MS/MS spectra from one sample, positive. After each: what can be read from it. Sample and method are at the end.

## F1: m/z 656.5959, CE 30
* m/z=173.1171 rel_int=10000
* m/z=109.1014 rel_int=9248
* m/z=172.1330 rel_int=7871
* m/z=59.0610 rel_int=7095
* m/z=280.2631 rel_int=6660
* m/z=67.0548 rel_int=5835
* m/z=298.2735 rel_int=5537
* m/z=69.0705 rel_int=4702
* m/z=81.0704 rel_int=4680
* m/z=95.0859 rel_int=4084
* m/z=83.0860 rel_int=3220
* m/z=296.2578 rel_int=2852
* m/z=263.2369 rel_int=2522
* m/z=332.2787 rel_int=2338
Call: Fragments with one fitting formula: 109.1014 C8H13+, 95.0859 C7H11+, 83.0860 C6H11+, 81.0704 C6H9+, 69.0705 C5H9+, 67.0548 C5H7+, 59.0610 C2H7N2+. No confident formula. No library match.

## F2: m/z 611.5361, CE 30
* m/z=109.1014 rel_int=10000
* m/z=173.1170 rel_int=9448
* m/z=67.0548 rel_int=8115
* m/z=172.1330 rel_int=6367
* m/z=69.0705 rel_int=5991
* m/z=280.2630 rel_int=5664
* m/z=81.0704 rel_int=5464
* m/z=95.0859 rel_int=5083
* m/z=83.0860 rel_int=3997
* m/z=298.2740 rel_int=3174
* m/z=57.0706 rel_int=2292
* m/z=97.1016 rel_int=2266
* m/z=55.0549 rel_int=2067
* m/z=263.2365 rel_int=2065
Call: Fragments with one fitting formula: 109.1014 C8H13+, 97.1016 C7H13+, 95.0859 C7H11+, 83.0860 C6H11+, 81.0704 C6H9+, 69.0705 C5H9+, 67.0548 C5H7+, 57.0706 C4H9+, 55.0549 C4H7+. No confident formula. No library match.

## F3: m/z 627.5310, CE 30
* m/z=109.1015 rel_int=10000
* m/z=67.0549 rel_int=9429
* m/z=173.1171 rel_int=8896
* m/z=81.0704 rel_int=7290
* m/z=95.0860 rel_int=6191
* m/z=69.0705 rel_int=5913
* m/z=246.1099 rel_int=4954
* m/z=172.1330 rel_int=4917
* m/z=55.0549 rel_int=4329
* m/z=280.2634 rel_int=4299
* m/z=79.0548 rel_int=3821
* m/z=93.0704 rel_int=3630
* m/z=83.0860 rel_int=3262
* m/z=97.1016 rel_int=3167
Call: Fragments with one fitting formula: 109.1015 C8H13+, 97.1016 C7H13+, 95.0860 C7H11+, 93.0704 C7H9+, 83.0860 C6H11+, 81.0704 C6H9+, 79.0548 C6H7+, 69.0705 C5H9+, 67.0549 C5H7+, 55.0549 C4H7+. No confident formula. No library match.

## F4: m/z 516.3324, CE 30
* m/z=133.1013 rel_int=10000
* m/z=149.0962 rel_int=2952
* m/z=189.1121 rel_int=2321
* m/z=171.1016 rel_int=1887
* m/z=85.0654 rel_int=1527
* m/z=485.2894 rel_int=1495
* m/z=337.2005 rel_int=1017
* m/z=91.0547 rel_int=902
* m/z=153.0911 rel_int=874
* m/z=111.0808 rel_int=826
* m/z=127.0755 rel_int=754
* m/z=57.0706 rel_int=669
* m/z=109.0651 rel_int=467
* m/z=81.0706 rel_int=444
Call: C30H46NO6+; most likely C30H42O6 as [M+NH4]+. No structure assigned.
Peak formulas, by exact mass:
189.1121 C9H17O4+
171.1016 C9H15O3+
153.0911 C9H13O2+
149.0962 C10H13O+
133.1013 C10H13+
127.0755 C7H11O2+
111.0808 C7H11O+
109.0651 C7H9O+
91.0547 C7H7+
85.0654 C5H9O+
81.0706 C6H9+
57.0706 C4H9+

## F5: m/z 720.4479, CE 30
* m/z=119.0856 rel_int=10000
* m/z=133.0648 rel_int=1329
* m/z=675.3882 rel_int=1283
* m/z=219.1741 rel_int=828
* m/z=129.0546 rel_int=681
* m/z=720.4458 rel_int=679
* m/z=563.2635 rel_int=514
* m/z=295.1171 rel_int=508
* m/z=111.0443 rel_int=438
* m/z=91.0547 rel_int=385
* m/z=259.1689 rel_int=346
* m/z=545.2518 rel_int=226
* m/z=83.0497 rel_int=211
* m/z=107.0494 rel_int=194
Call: Fragments with one fitting formula: 133.0648 C9H9O+, 129.0546 C6H9O3+, 119.0856 C9H11+. No confident formula. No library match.

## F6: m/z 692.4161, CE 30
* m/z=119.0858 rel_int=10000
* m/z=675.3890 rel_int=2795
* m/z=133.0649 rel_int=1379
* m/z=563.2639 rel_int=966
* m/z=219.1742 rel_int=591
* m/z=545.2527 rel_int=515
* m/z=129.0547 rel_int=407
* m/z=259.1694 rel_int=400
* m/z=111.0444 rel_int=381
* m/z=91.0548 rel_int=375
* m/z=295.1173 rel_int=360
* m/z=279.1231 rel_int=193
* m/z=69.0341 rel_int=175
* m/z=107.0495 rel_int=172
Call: Fragments with one fitting formula: 133.0649 C9H9O+, 119.0858 C9H11+. Formula candidates: C33H62N3O10S+ (score 0.15, explains 90%). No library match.

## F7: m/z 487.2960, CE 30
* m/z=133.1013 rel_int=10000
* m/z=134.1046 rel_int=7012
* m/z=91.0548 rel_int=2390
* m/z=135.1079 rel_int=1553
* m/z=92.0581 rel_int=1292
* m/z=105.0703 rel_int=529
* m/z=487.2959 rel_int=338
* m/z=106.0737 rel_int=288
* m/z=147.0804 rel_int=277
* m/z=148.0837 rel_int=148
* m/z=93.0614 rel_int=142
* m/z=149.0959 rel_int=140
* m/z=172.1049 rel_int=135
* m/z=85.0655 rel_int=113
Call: Fragments with one fitting formula: 133.1013 C10H13+, 105.0703 C8H9+, 91.0548 C7H7+. Commonly read as 91.0548 (benzyl or tropylium), though other structures fit. No confident formula. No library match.

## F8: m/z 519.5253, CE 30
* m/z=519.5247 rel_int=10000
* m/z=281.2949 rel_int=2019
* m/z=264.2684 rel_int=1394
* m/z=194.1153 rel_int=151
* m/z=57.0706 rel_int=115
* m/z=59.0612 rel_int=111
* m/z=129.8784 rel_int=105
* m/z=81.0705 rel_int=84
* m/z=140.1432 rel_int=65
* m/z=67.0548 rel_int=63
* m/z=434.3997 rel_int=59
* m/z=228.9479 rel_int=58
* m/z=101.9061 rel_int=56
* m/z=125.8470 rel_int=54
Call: Best ion formula, uncertain: C34H67N2O+.
